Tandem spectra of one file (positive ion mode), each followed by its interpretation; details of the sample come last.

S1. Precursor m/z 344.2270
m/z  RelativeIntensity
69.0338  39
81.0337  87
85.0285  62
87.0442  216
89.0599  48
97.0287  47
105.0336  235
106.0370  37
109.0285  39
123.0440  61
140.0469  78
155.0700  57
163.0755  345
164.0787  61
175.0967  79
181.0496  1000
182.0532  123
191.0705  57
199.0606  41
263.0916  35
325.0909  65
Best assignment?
Ion formula C14H34NO8+; adduct and structure open. This scan alone may not settle the call. Eluted at 1.5 min.

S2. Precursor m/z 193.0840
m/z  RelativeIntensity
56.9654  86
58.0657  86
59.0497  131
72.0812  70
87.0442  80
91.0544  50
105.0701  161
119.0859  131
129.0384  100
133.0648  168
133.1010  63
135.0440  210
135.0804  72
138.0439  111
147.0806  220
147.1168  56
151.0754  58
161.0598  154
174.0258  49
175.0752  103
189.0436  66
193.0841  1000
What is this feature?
Tentative composition C9H14NaO3+. The call may need more than this one scan. Eluted at 1.5 min.

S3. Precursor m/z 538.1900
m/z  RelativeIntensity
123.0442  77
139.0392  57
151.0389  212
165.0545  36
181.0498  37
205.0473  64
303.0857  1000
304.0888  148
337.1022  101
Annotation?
By mass alone: 139.0392 C7H7O3+. Ranked ion formulas (unconfirmed): C23H33NNaO12+, score 0.35. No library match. Eluted at 1.5 min.

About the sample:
Sample origin: Homo sapiens
Instrument: Q Exactive
Study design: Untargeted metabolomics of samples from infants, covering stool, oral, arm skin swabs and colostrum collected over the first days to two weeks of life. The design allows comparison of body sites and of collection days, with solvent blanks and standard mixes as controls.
Material: arm skin swab
Time: day 1
Method: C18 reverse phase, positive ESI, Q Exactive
Extract: ethanol-water (9:1)
MassIVE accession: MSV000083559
